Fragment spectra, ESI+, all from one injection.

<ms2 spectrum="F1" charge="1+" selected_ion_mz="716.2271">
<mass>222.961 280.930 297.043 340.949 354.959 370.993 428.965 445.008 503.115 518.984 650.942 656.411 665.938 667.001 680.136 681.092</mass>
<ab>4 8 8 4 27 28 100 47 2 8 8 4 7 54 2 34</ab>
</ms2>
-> Likely siloxane background ion. This scan alone may not settle the call. Estimated probability 0.93. RT 892 s.

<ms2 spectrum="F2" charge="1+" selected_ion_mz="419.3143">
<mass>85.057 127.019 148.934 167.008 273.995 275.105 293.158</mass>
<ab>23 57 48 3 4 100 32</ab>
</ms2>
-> Ion formula probably C26H43O4+. This scan alone may not settle the call. Much of the strong signal is not assigned to this ion. RT 893 s.

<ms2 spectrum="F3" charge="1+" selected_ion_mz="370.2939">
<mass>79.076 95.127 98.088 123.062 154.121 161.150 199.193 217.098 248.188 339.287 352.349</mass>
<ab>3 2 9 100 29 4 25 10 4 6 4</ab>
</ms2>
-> Ion formula probably C21H40NO4+. RT 893 s.

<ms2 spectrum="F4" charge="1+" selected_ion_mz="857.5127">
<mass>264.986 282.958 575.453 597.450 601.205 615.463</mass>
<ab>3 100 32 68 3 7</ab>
<ann>"" "" "" "" "" "C38H63O6+"</ann>
</ms2>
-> Ion formula probably C43H79NaO13P+. Likely class: Glycerophospholipids. This scan alone may not settle the call. Estimated probability 0.84. RT 900 s.

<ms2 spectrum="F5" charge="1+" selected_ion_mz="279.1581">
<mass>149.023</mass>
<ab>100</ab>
<ann>"C8H5O3+"</ann>
</ms2>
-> Likely formula C16H22O4 ([M+H]+, ion C16H23O4+). Likely class: Benzene and substituted derivatives. Estimated probability 0.91. RT 900 s.
Chance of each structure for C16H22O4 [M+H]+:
Dibutyl phthalate, CCCCOC(=O)c1ccccc1C(=O)OCCCC 30%
Diisobutyl phthalate, CC(C)COC(=O)c1ccccc1C(=O)OCC(C)C 8%
MEHP, CCCCC(CC)COC(=O)c1ccccc1C(=O)O 5%
Octyl hydrogen phthalate, CCCCCCCCOC(=O)c1ccccc1C(=O)O 5%
none of these 52%

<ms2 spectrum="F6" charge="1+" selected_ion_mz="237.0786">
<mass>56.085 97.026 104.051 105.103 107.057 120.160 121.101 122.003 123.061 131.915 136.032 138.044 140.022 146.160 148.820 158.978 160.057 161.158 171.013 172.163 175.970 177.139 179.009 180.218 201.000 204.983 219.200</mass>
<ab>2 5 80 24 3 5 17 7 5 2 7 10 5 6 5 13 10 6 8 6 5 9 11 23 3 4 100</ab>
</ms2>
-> Ion formula probably C12H14ClN2O+. This scan alone may not settle the call. Much of the strong signal is not assigned to this ion. RT 909 s.

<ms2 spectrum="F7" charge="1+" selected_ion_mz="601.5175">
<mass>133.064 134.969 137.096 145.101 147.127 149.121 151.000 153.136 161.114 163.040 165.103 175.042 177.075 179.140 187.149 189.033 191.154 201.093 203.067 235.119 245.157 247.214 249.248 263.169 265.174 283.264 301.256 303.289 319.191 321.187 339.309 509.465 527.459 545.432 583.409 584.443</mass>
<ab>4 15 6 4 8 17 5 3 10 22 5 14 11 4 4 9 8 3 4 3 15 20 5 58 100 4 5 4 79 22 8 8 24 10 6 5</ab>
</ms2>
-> Ion formula probably C39H69O4+. This scan alone may not settle the call. RT 913 s.

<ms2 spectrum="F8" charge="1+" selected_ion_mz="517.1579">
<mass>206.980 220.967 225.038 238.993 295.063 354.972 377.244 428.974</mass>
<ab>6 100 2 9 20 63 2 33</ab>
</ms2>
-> Likely siloxane background ion. This scan alone may not settle the call. Estimated probability 0.93. RT 918 s.

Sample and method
Source: Homo sapiens
Acquired on: LTQ Velos ETD
Study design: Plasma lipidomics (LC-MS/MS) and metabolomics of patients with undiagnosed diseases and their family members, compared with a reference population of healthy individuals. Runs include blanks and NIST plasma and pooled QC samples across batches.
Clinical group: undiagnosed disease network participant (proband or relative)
Method: LC-MS/MS lipidomics, positive mode
Material: blood plasma
Project: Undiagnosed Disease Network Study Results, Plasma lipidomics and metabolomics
